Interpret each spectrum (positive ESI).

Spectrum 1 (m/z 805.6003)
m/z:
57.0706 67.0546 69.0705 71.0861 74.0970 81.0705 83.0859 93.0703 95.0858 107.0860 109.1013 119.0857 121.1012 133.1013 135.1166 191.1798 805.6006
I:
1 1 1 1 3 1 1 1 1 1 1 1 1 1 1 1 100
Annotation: Ion C42H86NaO12+, likely [M+Na]+ of C42H86O12; structure open. Another ion of the same compound would help confirm this. RT = 11.2 min.
Assigned peaks: 805.6006: precursor; 191.1798: C14H23+; 119.0857: C9H11+; 109.1013: C8H13+; 107.0860: C8H11+; 95.0858: C7H11+; 93.0703: C7H9+; 83.0859: C6H11+; 81.0705: C6H9+; 71.0861: C5H11+; 69.0705: C5H9+; 67.0546: C5H7+; 57.0706: C4H9+

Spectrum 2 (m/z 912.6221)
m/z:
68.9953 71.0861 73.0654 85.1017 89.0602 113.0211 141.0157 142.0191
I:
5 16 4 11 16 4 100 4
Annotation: Fragments with one fitting formula: 89.0602 C4H9O2+, 85.1017 C6H13+. Commonly read as 89.0602 (polyethylene glycol unit), though other structures fit. RT = 11.2 min

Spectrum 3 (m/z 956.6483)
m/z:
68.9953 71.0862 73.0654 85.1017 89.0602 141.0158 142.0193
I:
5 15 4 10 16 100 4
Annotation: Fragments with one fitting formula: 89.0602 C4H9O2+, 85.1017 C6H13+. Commonly read as 89.0602 (polyethylene glycol unit), though other structures fit. RT = 11.2 min

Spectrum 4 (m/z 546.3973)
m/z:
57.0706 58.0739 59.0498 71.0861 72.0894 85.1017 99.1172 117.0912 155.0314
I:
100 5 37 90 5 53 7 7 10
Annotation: Fragments with one fitting formula: 117.0912 C6H13O2+, 99.1172 C7H15+, 85.1017 C6H13+. RT = 11.2 min

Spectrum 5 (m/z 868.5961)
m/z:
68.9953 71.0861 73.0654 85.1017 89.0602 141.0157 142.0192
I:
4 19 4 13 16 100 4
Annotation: Fragments with one fitting formula: 89.0602 C4H9O2+, 85.1017 C6H13+. Commonly read as 89.0602 (polyethylene glycol unit), though other structures fit. RT = 11.2 min

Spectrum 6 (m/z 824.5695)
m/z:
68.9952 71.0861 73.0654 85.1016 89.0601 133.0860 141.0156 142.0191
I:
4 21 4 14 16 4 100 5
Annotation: Fragments with one fitting formula: 89.0601 C4H9O2+, 85.1016 C6H13+. Commonly read as 89.0601 (polyethylene glycol unit), though other structures fit. RT = 11.3 min

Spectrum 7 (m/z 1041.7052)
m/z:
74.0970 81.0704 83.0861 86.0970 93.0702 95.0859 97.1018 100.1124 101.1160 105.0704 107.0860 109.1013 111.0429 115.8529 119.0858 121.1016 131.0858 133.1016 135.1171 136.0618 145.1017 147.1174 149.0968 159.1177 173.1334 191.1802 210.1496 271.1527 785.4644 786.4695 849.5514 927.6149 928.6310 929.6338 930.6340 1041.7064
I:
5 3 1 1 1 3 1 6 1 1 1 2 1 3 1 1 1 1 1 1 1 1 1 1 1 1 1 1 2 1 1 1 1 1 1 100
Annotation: Fragments with one fitting formula: 119.0858 C9H11+, 109.1013 C8H13+, 107.0860 C8H11+, 105.0704 C8H9+, 100.1124 C6H14N+, 97.1018 C7H13+, 95.0859 C7H11+, 93.0702 C7H9+, 86.0970 C5H12N+, 81.0704 C6H9+, 74.0970 C4H12N+. Commonly read as 86.0970 (leucine or isoleucine immonium), though other structures fit. RT = 11.3 min

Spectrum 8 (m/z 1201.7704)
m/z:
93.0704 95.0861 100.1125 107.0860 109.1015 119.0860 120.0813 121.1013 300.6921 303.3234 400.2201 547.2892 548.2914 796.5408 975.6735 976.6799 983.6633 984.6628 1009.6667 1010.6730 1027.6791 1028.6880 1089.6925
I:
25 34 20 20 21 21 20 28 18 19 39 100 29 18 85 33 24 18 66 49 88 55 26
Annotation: Fragments with one fitting formula: 120.0813 C8H10N+, 119.0860 C9H11+, 109.1015 C8H13+, 107.0860 C8H11+, 100.1125 C6H14N+, 95.0861 C7H11+, 93.0704 C7H9+. Commonly read as 120.0813 (phenylalanine immonium), though other structures fit. RT = 11.3 min

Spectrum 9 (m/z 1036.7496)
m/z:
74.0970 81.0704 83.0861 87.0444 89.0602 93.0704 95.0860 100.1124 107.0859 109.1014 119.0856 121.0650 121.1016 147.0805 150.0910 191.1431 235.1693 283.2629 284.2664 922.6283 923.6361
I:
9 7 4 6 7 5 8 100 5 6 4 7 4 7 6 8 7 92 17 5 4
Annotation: Fragments with one fitting formula: 150.0910 C9H12NO+, 121.0650 C8H9O+, 109.1014 C8H13+, 100.1124 C6H14N+, 95.0860 C7H11+, 89.0602 C4H9O2+, 87.0444 C4H7O2+, 81.0704 C6H9+, 74.0970 C4H12N+. RT = 11.3 min

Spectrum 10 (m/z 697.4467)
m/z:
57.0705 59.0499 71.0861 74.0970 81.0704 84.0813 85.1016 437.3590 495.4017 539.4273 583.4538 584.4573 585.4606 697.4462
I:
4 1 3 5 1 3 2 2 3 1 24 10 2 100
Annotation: Fragments with one fitting formula: 85.1016 C6H13+, 84.0813 C5H10N+, 81.0704 C6H9+, 74.0970 C4H12N+. RT = 11.3 min

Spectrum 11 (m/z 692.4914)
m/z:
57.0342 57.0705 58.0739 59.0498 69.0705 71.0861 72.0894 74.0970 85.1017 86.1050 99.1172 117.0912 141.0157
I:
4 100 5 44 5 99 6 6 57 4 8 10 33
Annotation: Fragments with one fitting formula: 117.0912 C6H13O2+, 99.1172 C7H15+, 85.1017 C6H13+, 74.0970 C4H12N+. RT = 11.3 min

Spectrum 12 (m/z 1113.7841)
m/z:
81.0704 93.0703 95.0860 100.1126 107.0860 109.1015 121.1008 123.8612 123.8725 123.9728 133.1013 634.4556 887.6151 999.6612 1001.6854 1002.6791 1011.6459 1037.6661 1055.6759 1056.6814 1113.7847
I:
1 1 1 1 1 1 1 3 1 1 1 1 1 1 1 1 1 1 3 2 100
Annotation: Fragments with one fitting formula: 109.1015 C8H13+, 107.0860 C8H11+, 100.1126 C6H14N+, 95.0860 C7H11+, 93.0703 C7H9+, 81.0704 C6H9+. RT = 11.3 min

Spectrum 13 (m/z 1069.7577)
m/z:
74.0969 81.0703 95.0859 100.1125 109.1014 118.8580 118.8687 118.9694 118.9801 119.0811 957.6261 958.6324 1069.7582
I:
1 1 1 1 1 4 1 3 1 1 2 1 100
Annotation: Fragments with one fitting formula: 109.1014 C8H13+, 100.1125 C6H14N+, 95.0859 C7H11+, 81.0703 C6H9+, 74.0969 C4H12N+. RT = 11.3 min

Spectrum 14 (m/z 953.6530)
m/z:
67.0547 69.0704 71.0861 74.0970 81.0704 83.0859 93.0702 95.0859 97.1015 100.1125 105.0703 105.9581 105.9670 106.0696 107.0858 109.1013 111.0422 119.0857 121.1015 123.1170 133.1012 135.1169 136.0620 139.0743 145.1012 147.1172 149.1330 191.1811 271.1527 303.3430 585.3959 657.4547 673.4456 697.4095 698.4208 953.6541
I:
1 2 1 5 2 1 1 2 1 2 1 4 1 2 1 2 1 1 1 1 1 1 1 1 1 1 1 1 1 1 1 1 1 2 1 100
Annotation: Tentative composition C48H98KO15+. Another ion of the same compound would help confirm this. RT = 11.3 min

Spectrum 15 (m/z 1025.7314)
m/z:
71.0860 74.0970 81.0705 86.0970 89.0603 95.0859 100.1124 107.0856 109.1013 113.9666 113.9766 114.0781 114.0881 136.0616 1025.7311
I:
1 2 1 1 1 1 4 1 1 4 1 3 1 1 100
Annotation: Fragments with one fitting formula: 109.1013 C8H13+, 107.0856 C8H11+, 100.1124 C6H14N+, 95.0859 C7H11+, 86.0970 C5H12N+, 74.0970 C4H12N+, 71.0860 C5H11+. Commonly read as 86.0970 (leucine or isoleucine immonium), though other structures fit. RT = 11.3 min

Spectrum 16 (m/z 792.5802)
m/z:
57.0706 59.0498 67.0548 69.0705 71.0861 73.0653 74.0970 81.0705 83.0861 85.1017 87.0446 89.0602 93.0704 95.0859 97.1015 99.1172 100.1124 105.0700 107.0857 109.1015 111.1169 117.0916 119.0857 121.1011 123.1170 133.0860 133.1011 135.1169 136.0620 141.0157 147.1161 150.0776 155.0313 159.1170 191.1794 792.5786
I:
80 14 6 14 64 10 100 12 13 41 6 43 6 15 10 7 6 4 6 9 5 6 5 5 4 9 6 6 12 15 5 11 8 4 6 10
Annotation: Fragments with one fitting formula: 150.0776 C6H8N5+, 119.0857 C9H11+, 117.0916 C6H13O2+, 111.1169 C8H15+, 109.1015 C8H13+, 107.0857 C8H11+, 100.1124 C6H14N+, 99.1172 C7H15+, 97.1015 C7H13+, 95.0859 C7H11+, 93.0704 C7H9+, 89.0602 C4H9O2+, 87.0446 C4H7O2+, 85.1017 C6H13+, 83.0861 C6H11+, 81.0705 C6H9+, 73.0653 C4H9O+, 67.0548 C5H7+. Commonly read as 89.0602 (polyethylene glycol unit), though other structures fit. RT = 11.3 min

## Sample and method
Source given for the study: environmental samples
Mass spectrometer: Q Exactive HF
Preparation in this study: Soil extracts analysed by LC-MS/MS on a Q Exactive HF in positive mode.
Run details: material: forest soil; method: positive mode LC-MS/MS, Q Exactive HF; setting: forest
Study: Tuebingen Forest Soil Meta-Metabolome
Tags: Soil, Meta-Metabolome
